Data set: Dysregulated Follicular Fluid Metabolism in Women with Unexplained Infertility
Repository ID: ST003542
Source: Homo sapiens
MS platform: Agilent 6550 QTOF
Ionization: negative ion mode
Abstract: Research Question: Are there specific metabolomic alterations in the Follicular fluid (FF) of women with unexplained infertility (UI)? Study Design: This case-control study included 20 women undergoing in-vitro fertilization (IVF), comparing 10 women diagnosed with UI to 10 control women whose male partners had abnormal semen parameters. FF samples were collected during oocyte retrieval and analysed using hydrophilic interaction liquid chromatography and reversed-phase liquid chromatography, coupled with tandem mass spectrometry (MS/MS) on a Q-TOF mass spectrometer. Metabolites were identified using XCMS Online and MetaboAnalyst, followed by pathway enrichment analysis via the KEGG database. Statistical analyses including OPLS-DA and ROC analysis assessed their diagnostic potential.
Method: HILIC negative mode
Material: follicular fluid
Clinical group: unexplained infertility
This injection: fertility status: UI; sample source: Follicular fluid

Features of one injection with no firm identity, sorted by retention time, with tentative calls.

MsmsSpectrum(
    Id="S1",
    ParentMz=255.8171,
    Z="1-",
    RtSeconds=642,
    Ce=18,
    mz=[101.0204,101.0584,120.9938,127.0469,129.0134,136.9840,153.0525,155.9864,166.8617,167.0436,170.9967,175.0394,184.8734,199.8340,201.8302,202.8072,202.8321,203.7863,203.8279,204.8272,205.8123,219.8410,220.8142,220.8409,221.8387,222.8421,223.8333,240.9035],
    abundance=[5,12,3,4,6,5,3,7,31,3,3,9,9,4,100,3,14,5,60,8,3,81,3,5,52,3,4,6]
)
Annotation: Reads as inorganic or metal-containing ion. Confidence 0.80.

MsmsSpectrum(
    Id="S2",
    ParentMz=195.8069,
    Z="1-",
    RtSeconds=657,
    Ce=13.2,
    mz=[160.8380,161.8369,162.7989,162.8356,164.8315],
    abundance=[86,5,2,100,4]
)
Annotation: Reads as inorganic or metal-containing ion. Confidence 0.80.

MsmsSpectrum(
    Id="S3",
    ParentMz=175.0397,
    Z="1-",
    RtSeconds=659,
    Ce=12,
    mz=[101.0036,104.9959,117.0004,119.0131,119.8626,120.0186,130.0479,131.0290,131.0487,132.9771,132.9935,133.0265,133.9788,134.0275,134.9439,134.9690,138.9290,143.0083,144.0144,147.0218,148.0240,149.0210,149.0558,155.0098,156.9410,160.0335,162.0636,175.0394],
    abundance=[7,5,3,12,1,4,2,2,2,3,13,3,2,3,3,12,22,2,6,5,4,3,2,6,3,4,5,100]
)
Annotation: Best ion formula, uncertain: C10H7O3-. This scan alone may not settle the call.

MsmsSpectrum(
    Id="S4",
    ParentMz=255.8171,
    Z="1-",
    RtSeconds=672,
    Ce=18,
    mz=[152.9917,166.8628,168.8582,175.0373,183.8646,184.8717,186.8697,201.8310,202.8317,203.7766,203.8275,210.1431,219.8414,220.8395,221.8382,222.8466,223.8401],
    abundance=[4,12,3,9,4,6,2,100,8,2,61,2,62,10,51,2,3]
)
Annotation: Reads as inorganic or metal-containing ion. Confidence 0.80.

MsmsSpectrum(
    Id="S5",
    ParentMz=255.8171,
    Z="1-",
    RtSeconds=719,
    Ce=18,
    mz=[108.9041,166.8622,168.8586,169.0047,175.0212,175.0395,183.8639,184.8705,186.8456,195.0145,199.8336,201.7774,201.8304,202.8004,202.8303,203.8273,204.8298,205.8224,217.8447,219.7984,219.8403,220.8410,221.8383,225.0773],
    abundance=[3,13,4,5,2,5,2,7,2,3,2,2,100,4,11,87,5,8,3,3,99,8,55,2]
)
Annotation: Reads as inorganic or metal-containing ion. Confidence 0.80.

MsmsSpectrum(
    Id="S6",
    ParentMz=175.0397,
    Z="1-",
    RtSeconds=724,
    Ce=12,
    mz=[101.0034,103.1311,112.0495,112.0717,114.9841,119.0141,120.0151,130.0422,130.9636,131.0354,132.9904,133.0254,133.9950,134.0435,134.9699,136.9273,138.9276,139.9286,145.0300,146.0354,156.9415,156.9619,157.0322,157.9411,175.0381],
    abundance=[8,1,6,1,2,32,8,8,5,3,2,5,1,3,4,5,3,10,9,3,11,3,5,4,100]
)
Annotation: Best ion formula, uncertain: C10H7O3-. This scan alone may not settle the call.

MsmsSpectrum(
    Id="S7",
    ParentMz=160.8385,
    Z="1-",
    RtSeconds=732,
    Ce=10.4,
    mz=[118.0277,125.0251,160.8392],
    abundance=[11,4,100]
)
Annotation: Reads as inorganic or metal-containing ion. This scan alone may not settle the call. Confidence 0.76.

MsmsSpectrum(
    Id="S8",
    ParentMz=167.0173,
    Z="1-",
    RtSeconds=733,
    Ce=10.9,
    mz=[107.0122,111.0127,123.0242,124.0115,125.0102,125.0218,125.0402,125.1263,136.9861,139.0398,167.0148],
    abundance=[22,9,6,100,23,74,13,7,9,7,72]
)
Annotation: Reads as magnesium adduct ion (MgC4H5N3O3-). This scan alone may not settle the call. Confidence 0.70.

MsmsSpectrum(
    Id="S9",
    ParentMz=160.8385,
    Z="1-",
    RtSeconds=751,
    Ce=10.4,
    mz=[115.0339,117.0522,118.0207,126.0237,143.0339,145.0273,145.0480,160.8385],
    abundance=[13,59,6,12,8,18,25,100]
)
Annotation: Reads as inorganic or metal-containing ion. This scan alone may not settle the call. Confidence 0.75.

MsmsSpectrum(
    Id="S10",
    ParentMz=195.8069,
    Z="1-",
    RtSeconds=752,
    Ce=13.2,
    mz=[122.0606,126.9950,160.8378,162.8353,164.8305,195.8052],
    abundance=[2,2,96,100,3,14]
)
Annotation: Reads as inorganic or metal-containing ion. Confidence 0.80.

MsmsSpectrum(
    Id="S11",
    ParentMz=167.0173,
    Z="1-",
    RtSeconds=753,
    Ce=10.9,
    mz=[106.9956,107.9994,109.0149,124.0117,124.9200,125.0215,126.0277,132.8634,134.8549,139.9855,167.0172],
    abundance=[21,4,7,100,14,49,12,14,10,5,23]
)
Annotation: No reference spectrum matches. Formula: undetermined. Precursor loses HNCO to 124.0117, C2H4O2 to 106.9956.

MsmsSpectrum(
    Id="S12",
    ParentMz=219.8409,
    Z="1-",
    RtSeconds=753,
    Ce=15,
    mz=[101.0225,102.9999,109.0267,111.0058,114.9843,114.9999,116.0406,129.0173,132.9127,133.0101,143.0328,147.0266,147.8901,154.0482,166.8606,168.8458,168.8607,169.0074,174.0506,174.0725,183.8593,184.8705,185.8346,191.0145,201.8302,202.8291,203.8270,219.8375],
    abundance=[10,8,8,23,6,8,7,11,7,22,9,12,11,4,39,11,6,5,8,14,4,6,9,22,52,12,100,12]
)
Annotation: Reads as inorganic or metal-containing ion. This scan alone may not settle the call. Confidence 0.78.

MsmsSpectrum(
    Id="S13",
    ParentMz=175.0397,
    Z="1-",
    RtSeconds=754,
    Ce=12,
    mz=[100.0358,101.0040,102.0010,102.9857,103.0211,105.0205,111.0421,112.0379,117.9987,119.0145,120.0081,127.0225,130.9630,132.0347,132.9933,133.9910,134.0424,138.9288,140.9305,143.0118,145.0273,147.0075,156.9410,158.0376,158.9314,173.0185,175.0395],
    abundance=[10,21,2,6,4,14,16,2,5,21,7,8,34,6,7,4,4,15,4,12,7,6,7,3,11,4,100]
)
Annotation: Best ion formula, uncertain: C10H7O3-. This scan alone may not settle the call.

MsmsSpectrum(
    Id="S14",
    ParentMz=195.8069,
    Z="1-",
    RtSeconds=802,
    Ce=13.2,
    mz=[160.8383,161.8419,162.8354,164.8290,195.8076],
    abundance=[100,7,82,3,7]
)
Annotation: Reads as inorganic or metal-containing ion. Confidence 0.80.

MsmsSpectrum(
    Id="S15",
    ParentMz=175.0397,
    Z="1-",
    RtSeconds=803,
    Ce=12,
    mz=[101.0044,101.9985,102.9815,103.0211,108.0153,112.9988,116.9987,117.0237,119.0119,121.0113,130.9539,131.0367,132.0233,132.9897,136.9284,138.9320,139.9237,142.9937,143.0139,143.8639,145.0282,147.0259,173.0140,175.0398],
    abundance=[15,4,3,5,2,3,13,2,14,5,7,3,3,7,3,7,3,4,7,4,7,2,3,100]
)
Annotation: The ion is C10H7O3-. This scan alone may not settle the call.
